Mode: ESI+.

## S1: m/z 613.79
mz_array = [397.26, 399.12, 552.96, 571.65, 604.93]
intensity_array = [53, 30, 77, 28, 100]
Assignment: Likely inorganic or metal-containing ion. Estimated probability 0.65. The spectrum may be mixed. Retention 7.1 min. CE 35.

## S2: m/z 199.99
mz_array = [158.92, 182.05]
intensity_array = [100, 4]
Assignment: Likely inorganic or metal-containing ion. A better scan would help confirm this. Estimated probability 0.78. Retention 7.3 min. CE 35.

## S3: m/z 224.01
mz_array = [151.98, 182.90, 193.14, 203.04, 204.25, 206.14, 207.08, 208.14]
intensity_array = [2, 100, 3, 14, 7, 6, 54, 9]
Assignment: Likely inorganic or metal-containing ion. A better scan would help confirm this. Estimated probability 0.78. The spectrum may be mixed. Retention 7.5 min. CE 35.

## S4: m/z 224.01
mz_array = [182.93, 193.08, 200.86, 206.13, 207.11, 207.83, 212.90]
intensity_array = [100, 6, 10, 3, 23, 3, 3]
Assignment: Likely inorganic or metal-containing ion. Estimated probability 0.65. The spectrum may be mixed. Retention 7.6 min. CE 35.

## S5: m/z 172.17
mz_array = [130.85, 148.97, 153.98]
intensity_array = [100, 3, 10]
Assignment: Tentative composition C10H22NO+. The spectrum may be mixed. Retention 7.6 min. CE 35.

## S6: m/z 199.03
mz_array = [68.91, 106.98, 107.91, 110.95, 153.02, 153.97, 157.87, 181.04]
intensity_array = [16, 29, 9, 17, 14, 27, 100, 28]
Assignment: Likely inorganic or metal-containing ion. Estimated probability 0.65. Retention 7.8 min. CE 35.

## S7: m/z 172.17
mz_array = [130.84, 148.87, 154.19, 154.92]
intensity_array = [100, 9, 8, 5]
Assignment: Tentative composition C10H22NO+. The spectrum may be mixed. Retention 7.9 min. CE 35.

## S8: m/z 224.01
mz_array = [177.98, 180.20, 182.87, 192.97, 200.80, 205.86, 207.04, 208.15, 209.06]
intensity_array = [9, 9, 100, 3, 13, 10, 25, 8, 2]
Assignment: Likely inorganic or metal-containing ion. A better scan would help confirm this. Estimated probability 0.78. Retention 7.9 min. CE 35.

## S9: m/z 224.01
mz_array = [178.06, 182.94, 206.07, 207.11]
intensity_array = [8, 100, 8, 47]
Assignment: Likely inorganic or metal-containing ion. A better scan would help confirm this. Estimated probability 0.78. Retention 8.0 min. CE 35.

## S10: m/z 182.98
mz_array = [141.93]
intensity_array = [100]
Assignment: Likely inorganic or metal-containing ion. Estimated probability 0.65. The spectrum may be mixed. Retention 8.1 min. CE 35.

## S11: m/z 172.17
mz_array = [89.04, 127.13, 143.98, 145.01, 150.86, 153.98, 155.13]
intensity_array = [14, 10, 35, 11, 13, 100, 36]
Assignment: Tentative composition C10H22NO+. The spectrum may be mixed. Retention 8.3 min. CE 35.

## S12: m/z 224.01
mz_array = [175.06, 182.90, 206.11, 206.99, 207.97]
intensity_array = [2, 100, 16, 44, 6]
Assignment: Likely inorganic or metal-containing ion. A better scan would help confirm this. Estimated probability 0.78. The spectrum may be mixed. Retention 8.4 min. CE 35.

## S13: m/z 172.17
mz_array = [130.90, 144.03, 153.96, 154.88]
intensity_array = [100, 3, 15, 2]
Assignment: Tentative composition C10H22NO+. Retention 8.4 min. CE 35.

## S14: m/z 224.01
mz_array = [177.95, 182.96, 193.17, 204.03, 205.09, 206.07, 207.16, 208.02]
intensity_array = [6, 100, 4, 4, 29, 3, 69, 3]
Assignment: Likely inorganic or metal-containing ion. A better scan would help confirm this. Estimated probability 0.78. The spectrum may be mixed. Retention 8.4 min. CE 35.

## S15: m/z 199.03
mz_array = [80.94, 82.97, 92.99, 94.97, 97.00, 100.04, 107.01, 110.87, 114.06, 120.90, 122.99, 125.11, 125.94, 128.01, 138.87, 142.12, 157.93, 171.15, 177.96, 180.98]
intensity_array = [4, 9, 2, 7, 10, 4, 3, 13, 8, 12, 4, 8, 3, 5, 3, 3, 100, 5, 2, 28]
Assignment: Likely inorganic or metal-containing ion. Estimated probability 0.65. Retention 8.7 min. CE 35.

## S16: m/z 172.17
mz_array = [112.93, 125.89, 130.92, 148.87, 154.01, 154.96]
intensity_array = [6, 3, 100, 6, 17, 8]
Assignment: Tentative composition C10H22NO+. The spectrum may be mixed. Retention 8.8 min. CE 35.

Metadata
Instrument: LTQ-FT (Thermo Fisher Scientific)
This injection: blank or medium control
Title: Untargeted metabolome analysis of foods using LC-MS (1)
